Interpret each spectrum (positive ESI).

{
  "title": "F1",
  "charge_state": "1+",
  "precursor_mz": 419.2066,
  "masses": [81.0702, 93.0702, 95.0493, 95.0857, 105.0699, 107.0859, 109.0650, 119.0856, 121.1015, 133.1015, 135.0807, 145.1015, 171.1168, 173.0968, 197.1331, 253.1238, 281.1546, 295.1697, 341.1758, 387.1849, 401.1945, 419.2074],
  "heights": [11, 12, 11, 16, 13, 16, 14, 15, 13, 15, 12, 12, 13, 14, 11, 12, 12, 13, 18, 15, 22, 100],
  "ann": ["C6H9+", "C7H9+", "C6H7O+", "C7H11+", "C8H9+", "C8H11+", "C7H9O+", "C9H11+", "C9H13+", "C10H13+", "C9H11O+", "C11H13+", "C13H15+", "C12H13O+", "C15H17+", "", "C19H21O2+", "C20H23O2+", "C21H25O4+ (loss of C2H6O3)", "", "", "C23H31O7+ precursor"]
}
The ion is C23H31O7+. Estimated probability 0.99. RT 8.1 min.

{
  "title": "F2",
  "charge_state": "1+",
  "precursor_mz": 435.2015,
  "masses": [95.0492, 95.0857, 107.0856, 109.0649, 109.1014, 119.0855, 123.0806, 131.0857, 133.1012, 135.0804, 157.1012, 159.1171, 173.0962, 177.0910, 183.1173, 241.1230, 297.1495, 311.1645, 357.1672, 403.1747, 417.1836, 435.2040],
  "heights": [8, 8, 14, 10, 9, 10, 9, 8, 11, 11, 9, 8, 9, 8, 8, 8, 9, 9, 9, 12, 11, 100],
  "ann": ["C6H7O+", "C7H11+", "C8H11+", "C7H9O+", "C8H13+", "C9H11+", "C8H11O+", "C10H11+", "C10H13+", "C9H11O+", "C12H13+", "C12H15+", "C12H13O+", "C11H13O2+", "C14H15+", "C16H17O2+", "C19H21O3+", "C20H23O3+", "", "C22H27O7+ (loss of CH4O)", "", "C23H31O8+ precursor"]
}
Ion formula probably C23H31O8+. Estimated probability 0.81. RT 8.3 min.

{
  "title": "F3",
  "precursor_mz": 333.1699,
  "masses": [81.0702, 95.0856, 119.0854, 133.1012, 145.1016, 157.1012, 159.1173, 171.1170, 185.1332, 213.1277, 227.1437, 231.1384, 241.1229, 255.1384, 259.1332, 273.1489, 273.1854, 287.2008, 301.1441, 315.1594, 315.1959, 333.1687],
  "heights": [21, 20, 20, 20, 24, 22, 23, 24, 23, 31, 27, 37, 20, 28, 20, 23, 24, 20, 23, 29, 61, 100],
  "ann": ["C6H9+", "C7H11+", "C9H11+", "C10H13+", "C11H13+", "C12H13+", "C12H15+", "C13H15+", "C14H17+", "C15H17O+", "C16H19O+", "C15H19O2+", "C16H17O2+ (loss of C3H8O3)", "C17H19O2+ (loss of C2H6O3)", "C16H19O3+ (loss of C3H6O2)", "C17H21O3+ (loss of C2H4O2)", "", "", "C18H21O4+ (loss of CH4O)", "C19H23O4+ (loss of H2O)", "", "C19H25O5+ precursor"]
}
The ion is C19H25O5+. A better scan would help confirm this. Estimated probability 0.95. RT 8.7 min.

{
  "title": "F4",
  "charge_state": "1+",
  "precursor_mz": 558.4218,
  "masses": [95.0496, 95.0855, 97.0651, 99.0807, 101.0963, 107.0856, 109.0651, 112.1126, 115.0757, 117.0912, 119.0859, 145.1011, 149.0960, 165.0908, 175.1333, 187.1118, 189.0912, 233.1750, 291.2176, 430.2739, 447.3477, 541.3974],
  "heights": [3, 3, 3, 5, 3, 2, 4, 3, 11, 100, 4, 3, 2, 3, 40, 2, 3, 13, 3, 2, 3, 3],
  "ann": ["", "", "", "C6H11O+", "", "", "", "", "C6H11O2+", "C6H13O2+", "", "", "", "", "C9H19O3+", "", "", "C12H25O4+", "", "", "", ""]
}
Tentatively PPG (9), CC(O)COC(C)COC(C)COC(C)COC(C)COC(C)COC(C)COC(C)COC(C)CO (C27H56O10, [M+NH4]+). Likely class: Organooxygen compounds. Estimated probability 0.65. RT 8.4 min.
Possible structures for C27H56O10 [M+NH4]+ (probability): PPG (9), CC(O)COC(C)COC(C)COC(C)COC(C)COC(C)COC(C)COC(C)COC(C)CO 0.65; other 0.35

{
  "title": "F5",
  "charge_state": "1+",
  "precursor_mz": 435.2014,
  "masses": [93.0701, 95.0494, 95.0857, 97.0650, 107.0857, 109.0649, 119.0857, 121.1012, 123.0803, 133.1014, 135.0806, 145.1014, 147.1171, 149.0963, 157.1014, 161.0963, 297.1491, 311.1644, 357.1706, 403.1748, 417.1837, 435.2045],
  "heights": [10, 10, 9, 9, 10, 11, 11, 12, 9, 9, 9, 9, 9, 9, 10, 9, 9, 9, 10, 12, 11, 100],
  "ann": ["C7H9+", "C6H7O+", "C7H11+", "C6H9O+", "C8H11+", "C7H9O+", "C9H11+", "C9H13+", "C8H11O+", "C10H13+", "C9H11O+", "C11H13+", "C11H15+", "C10H13O+", "C12H13+", "C11H13O+", "C19H21O3+", "C20H23O3+", "C21H25O5+ (loss of C2H6O3)", "C22H27O7+ (loss of CH4O)", "", "C23H31O8+ precursor"]
}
Ion formula probably C23H31O8+. Estimated probability 0.78. RT 8.2 min.

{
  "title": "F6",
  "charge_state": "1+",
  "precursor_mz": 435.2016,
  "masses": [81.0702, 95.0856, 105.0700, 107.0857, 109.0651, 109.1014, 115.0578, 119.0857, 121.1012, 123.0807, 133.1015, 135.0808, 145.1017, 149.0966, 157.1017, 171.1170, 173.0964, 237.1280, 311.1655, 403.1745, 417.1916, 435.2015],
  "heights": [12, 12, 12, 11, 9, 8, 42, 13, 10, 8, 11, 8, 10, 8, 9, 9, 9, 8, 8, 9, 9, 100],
  "ann": ["C6H9+", "C7H11+", "C8H9+", "C8H11+", "C7H9O+", "C8H13+", "", "C9H11+", "C9H13+", "C8H11O+", "C10H13+", "C9H11O+", "C11H13+", "C10H13O+", "C12H13+", "C13H15+", "C12H13O+", "C17H17O+", "C20H23O3+", "", "C23H29O7+ (loss of H2O)", "C23H31O8+ precursor"]
}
The ion is C23H31O8+. Estimated probability 0.97. RT 8.5 min.

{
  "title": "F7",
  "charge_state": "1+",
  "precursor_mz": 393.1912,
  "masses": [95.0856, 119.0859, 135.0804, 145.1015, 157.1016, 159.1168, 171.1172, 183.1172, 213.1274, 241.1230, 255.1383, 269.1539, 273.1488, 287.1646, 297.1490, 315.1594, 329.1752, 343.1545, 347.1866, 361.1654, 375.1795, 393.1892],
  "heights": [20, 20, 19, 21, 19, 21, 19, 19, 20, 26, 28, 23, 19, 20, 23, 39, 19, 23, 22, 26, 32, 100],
  "ann": ["C7H11+", "C9H11+", "C9H11O+", "C11H13+", "C12H13+", "C12H15+", "C13H15+", "C14H15+", "C15H17O+", "C16H17O2+", "C17H19O2+", "C18H21O2+", "C17H21O3+", "C18H23O3+", "C19H21O3+ (loss of C2H8O4)", "C19H23O4+ (loss of C2H6O3)", "C20H25O4+ (loss of CH2O2 + H2O)", "C20H23O5+ (loss of CH6O2)", "C20H27O5+ (loss of CH2O2)", "C20H25O6+ (loss of CH4O)", "", "C21H29O7+ precursor"]
}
C21H29O7+; most likely C21H28O7 as [M+H]+. No structure assigned. Estimated probability 0.75. RT 8.1 min.

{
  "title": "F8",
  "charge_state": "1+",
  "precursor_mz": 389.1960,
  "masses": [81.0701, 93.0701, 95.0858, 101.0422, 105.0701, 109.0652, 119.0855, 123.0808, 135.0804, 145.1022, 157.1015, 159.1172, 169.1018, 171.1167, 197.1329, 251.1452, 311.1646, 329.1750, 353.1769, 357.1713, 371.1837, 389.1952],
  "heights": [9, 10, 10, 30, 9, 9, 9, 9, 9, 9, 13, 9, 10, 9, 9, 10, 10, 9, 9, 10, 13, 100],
  "ann": ["C6H9+", "C7H9+", "C7H11+", "", "C8H9+", "C7H9O+", "C9H11+", "C8H11O+", "C9H11O+", "C11H13+", "C12H13+", "C12H15+", "C13H13+", "C13H15+", "C15H17+", "", "C20H23O3+ (loss of C2H6O3)", "C20H25O4+ (loss of C2H4O2)", "", "C21H25O5+ (loss of CH4O)", "", "C22H29O6+ precursor"]
}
The ion is C22H29O6+. Estimated probability 1.00. RT 8.7 min.

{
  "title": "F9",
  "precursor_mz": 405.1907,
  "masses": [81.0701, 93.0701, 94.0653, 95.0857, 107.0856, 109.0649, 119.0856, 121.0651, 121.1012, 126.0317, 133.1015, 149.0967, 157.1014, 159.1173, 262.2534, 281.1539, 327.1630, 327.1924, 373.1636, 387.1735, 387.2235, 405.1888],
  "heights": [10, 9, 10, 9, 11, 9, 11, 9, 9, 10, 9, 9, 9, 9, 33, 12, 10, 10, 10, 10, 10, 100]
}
Mass differences fit CH4O to 373.1636. Fragments with one fitting formula: 159.1173 C12H15+, 157.1014 C12H13+, 149.0967 C10H13O+, 133.1015 C10H13+, 121.1012 C9H13+, 121.0651 C8H9O+, 119.0856 C9H11+, 109.0649 C7H9O+, 107.0856 C8H11+, 95.0857 C7H11+, 94.0653 C6H8N+, 93.0701 C7H9+, 81.0701 C6H9+. RT 8.6 min.

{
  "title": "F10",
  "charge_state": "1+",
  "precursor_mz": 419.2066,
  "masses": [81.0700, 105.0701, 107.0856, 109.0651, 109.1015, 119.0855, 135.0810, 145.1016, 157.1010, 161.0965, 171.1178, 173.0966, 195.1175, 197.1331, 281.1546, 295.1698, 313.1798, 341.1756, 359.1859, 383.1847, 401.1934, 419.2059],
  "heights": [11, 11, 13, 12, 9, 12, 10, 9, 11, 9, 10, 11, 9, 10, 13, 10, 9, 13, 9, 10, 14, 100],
  "ann": ["C6H9+", "C8H9+", "C8H11+", "C7H9O+", "C8H13+", "C9H11+", "C9H11O+", "C11H13+", "C12H13+", "C11H13O+", "C13H15+", "C12H13O+", "C15H15+", "C15H17+", "C19H21O2+", "C20H23O2+", "C20H25O3+", "C21H25O4+ (loss of C2H6O3)", "C21H27O5+ (loss of C2H4O2)", "", "", "C23H31O7+ precursor"]
}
The ion is C23H31O7+. Estimated probability 0.97. RT 8.5 min.

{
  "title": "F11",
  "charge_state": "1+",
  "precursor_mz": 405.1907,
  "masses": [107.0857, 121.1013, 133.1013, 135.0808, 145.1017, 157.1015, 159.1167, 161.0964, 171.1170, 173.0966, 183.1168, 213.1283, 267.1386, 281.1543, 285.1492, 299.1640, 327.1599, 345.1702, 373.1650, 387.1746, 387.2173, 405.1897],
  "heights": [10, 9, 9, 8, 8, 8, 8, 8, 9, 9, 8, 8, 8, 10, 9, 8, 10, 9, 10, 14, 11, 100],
  "ann": ["C8H11+", "C9H13+", "C10H13+", "C9H11O+", "C11H13+", "C12H13+", "C12H15+", "C11H13O+", "C13H15+", "C12H13O+", "C14H15+", "C15H17O+", "C18H19O2+", "C19H21O2+", "C18H21O3+", "C19H23O3+", "C20H23O4+ (loss of C2H6O3)", "C20H25O5+ (loss of C2H4O2)", "C21H25O6+ (loss of CH4O)", "", "", "C22H29O7+ precursor"]
}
C22H29O7+; most likely C22H28O7 as [M+H]+. No structure assigned. Estimated probability 0.71. RT 8.3 min.
Possible structures for C22H28O7 [M+H]+ (probability): COC(=O)C1CC(OC)C(=O)C2C1(C)CCC1C(=O)OC(c3ccoc3)CC12C 0.06; CC(=O)OC1CC2(CO2)C2(CCC3(C=COC3)O2)C23CCCC(C)(C(=O)OC2)C13 0.05; other 0.89

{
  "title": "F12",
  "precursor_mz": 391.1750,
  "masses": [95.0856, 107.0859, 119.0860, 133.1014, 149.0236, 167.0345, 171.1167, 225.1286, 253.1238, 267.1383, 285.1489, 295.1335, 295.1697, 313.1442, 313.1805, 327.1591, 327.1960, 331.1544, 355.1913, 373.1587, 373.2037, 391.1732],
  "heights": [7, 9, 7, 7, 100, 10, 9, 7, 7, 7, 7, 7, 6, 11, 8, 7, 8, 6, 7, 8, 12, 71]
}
Tentative formulas, best first: C21H27O7+ 0.83. If right, neutral C21H26O7, [M+H]+. Under C21H27O7+: main product ions: 331.1544 C19H23O5+, 327.1591 C20H23O4+, 313.1805 C20H25O3+, 313.1442 C19H21O4+, 295.1697 C20H23O2+, 295.1335 C19H19O3+, 285.1489 C18H21O3+, 267.1383 C18H19O2+, 225.1286 C16H17O+, 171.1167 C13H15+, 167.0345 C8H7O4+, 149.0236 C8H5O3+, 133.1014 C10H13+, 119.0860 C9H11+, 107.0859 C8H11+, 95.0856 C7H11+. RT 8.3 min.

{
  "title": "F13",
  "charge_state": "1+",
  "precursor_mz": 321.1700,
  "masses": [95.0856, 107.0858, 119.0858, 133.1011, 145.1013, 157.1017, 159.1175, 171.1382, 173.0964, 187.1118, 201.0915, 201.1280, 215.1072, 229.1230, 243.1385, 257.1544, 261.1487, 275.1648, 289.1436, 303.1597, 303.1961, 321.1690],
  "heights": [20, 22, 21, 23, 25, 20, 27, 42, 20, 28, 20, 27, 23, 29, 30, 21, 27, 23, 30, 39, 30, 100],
  "ann": ["C7H11+", "C8H11+", "C9H11+", "C10H13+", "C11H13+", "C12H13+", "C12H15+", "C10H19O2+", "C12H13O+", "C13H15O+", "C13H13O2+", "C14H17O+", "C14H15O2+", "C15H17O2+ (loss of C3H8O3)", "C16H19O2+ (loss of C2H6O3)", "C17H21O2+ (loss of CH2O2 + H2O)", "C16H21O3+ (loss of C2H4O2)", "C17H23O3+ (loss of CH2O2)", "C17H21O4+ (loss of CH4O)", "C18H23O4+ (loss of H2O)", "", "C18H25O5+ precursor"]
}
C18H25O5+; most likely C18H24O5 as [M+H]+. No structure assigned. Estimated probability 0.82. RT 8.7 min.

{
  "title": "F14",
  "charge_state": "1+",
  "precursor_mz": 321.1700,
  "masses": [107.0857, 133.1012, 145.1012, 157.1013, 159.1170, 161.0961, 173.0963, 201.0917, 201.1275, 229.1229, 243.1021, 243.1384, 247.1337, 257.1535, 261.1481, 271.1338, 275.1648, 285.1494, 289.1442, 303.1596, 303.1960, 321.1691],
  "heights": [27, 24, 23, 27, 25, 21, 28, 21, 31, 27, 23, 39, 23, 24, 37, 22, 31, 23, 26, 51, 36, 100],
  "ann": ["C8H11+", "C10H13+", "C11H13+", "C12H13+", "C12H15+", "C11H13O+", "C12H13O+", "C13H13O2+", "C14H17O+", "C15H17O2+ (loss of C3H8O3)", "C15H15O3+ (loss of C3H10O2)", "C16H19O2+ (loss of C2H6O3)", "C15H19O3+ (loss of C3H6O2)", "C17H21O2+ (loss of CH2O2 + H2O)", "C16H21O3+ (loss of C2H4O2)", "C17H19O3+ (loss of CH6O2)", "C17H23O3+ (loss of CH2O2)", "C18H21O3+ (loss of 2 H2O)", "C17H21O4+ (loss of CH4O)", "C18H23O4+ (loss of H2O)", "", "C18H25O5+ precursor"]
}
C18H25O5+; most likely C18H24O5 as [M+H]+. No structure assigned. Estimated probability 0.87. RT 8.4 min.

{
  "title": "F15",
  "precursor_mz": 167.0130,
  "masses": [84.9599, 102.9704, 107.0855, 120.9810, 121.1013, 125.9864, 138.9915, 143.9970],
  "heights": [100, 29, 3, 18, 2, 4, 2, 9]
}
Likely inorganic or metal-containing ion. Estimated probability 0.80. RT 8.7 min.

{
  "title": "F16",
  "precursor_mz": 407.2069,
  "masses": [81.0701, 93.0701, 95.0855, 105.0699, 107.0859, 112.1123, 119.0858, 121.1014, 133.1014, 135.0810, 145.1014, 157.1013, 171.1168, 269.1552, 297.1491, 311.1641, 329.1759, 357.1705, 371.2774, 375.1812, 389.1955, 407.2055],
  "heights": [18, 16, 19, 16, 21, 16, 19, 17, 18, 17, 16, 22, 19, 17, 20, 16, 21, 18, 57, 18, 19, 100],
  "ann": ["C6H9+", "C7H9+", "C7H11+", "C8H9+", "C8H11+", "", "C9H11+", "C9H13+", "C10H13+", "C9H11O+", "C11H13+", "C12H13+", "C13H15+", "", "C19H21O3+", "C20H23O3+ (loss of C2H8O4)", "C20H25O4+ (loss of C2H6O3)", "C21H25O5+ (loss of CH6O2)", "", "C21H27O6+ (loss of CH4O)", "C22H29O6+ (loss of H2O)", "C22H31O7+ precursor"]
}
C22H31O7+; most likely C22H30O7 as [M+H]+. No structure assigned. Estimated probability 0.83. RT 8.6 min.

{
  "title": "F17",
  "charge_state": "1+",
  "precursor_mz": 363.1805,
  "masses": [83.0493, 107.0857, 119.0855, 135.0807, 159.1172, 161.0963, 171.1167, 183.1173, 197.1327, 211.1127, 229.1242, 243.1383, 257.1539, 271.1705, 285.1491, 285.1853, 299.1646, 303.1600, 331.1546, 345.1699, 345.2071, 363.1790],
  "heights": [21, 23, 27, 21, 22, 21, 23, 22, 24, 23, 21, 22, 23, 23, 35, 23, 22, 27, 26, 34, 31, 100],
  "ann": ["C5H7O+", "C8H11+", "C9H11+", "C9H11O+", "C12H15+", "C11H13O+", "C13H15+", "C14H15+", "C15H17+", "C15H15O+", "", "C16H19O2+", "C17H21O2+", "C18H23O2+ (loss of C2H4O4)", "C18H21O3+ (loss of C2H6O3)", "C19H25O2+ (loss of CH2O4)", "C19H23O3+ (loss of CH2O2 + H2O)", "C18H23O4+ (loss of C2H4O2)", "C19H23O5+ (loss of CH4O)", "C20H25O5+ (loss of H2O)", "", "C20H27O6+ precursor"]
}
C20H27O6+; most likely C20H26O6 as [M+H]+. No structure assigned. Estimated probability 0.72. RT 8.7 min.

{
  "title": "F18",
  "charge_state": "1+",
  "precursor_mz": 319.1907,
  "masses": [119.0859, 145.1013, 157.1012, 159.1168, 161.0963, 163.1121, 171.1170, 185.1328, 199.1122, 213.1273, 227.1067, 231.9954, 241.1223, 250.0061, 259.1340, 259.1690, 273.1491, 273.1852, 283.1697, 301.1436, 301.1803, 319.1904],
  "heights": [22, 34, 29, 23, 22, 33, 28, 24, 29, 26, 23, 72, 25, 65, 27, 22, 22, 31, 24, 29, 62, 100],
  "ann": ["C9H11+", "C11H13+", "C12H13+", "C12H15+", "C11H13O+", "C11H15O+", "C13H15+", "C14H17+", "C14H15O+", "C15H17O+", "", "", "C16H17O2+ (loss of C3H10O2)", "", "C16H19O3+ (loss of C3H8O)", "C17H23O2+ (loss of C2H4O2)", "C17H21O3+ (loss of C2H6O)", "C18H25O2+ (loss of CH2O2)", "C19H23O2+ (loss of 2 H2O)", "", "C19H25O3+ (loss of H2O)", "C19H27O4+ precursor"]
}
The ion is C19H27O4+. Estimated probability 0.91. RT 8.5 min.

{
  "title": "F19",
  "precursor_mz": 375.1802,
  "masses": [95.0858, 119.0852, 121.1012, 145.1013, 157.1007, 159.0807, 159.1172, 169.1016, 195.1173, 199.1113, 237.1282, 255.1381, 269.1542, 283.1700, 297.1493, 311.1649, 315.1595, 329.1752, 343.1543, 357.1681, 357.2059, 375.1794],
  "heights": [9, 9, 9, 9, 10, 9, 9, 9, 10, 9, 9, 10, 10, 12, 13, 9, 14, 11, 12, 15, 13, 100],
  "ann": ["C7H11+", "C9H11+", "C9H13+", "C11H13+", "C12H13+", "C11H11O+", "C12H15+", "C13H13+", "C15H15+", "C14H15O+", "C17H17O+", "C17H19O2+", "C18H21O2+", "C19H23O2+ (loss of C2H4O4)", "C19H21O3+ (loss of C2H6O3)", "C20H23O3+ (loss of CH2O2 + H2O)", "C19H23O4+ (loss of C2H4O2)", "C20H25O4+ (loss of CH2O2)", "C20H23O5+ (loss of CH4O)", "", "", "C21H27O6+ precursor"]
}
The ion is C21H27O6+. Estimated probability 1.00. RT 8.5 min.

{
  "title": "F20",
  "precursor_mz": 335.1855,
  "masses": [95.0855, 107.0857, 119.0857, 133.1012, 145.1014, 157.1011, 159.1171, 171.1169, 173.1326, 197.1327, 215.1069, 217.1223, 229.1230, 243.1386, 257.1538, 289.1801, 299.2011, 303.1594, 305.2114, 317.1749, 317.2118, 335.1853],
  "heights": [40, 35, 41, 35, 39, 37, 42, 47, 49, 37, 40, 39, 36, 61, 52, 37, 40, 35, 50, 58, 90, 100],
  "ann": ["C7H11+", "C8H11+", "C9H11+", "C10H13+", "C11H13+", "C12H13+", "C12H15+", "C13H15+", "C13H17+", "C15H17+", "C14H15O2+", "C14H17O2+", "C15H17O2+", "C16H19O2+ (loss of C3H8O3)", "C17H21O2+ (loss of C2H6O3)", "C18H25O3+ (loss of CH2O2)", "", "C18H23O4+ (loss of CH4O)", "", "C19H25O4+ (loss of H2O)", "", "C19H27O5+ precursor"]
}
The ion is C19H27O5+. Estimated probability 1.00. RT 8.1 min.

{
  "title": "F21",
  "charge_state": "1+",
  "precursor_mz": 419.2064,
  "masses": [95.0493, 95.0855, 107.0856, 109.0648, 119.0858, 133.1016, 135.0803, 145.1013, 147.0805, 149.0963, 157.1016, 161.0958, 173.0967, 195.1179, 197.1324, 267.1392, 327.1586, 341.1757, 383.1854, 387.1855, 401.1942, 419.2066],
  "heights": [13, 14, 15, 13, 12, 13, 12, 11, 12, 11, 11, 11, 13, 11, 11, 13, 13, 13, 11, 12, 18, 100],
  "ann": ["C6H7O+", "C7H11+", "C8H11+", "C7H9O+", "C9H11+", "C10H13+", "C9H11O+", "C11H13+", "C10H11O+", "C10H13O+", "C12H13+", "C11H13O+", "C12H13O+", "C15H15+", "C15H17+", "C18H19O2+", "C20H23O4+ (loss of C3H8O3)", "C21H25O4+ (loss of C2H6O3)", "C23H27O5+ (loss of 2 H2O)", "", "", "C23H31O7+ precursor"]
}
Ion formula probably C23H31O7+. Estimated probability 0.85. RT 8.2 min.

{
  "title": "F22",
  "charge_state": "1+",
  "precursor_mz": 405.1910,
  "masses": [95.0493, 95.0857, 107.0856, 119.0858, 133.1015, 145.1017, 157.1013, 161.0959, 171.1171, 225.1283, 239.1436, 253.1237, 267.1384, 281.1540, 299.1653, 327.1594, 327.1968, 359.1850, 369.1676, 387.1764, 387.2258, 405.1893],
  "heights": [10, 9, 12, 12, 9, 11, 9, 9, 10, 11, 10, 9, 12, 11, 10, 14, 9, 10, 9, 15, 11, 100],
  "ann": ["C6H7O+", "C7H11+", "C8H11+", "C9H11+", "C10H13+", "C11H13+", "C12H13+", "C11H13O+", "C13H15+", "C16H17O+", "C17H19O+", "C17H17O2+", "C18H19O2+", "C19H21O2+", "C19H23O3+", "C20H23O4+ (loss of C2H6O3)", "C21H27O3+ (loss of CH2O4)", "C21H27O5+ (loss of CH2O2)", "", "", "", "C22H29O7+ precursor"]
}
C22H29O7+; most likely C22H28O7 as [M+H]+. No structure assigned. Estimated probability 0.86. RT 8.2 min.

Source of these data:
Source given for the study: environmental samples
MS platform: Q Exactive
Preparation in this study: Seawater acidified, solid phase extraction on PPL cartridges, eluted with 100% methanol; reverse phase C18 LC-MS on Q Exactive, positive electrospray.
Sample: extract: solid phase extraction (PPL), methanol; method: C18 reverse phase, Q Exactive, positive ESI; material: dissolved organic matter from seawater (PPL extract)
Data set: Lab ETNP 2017 and 2018
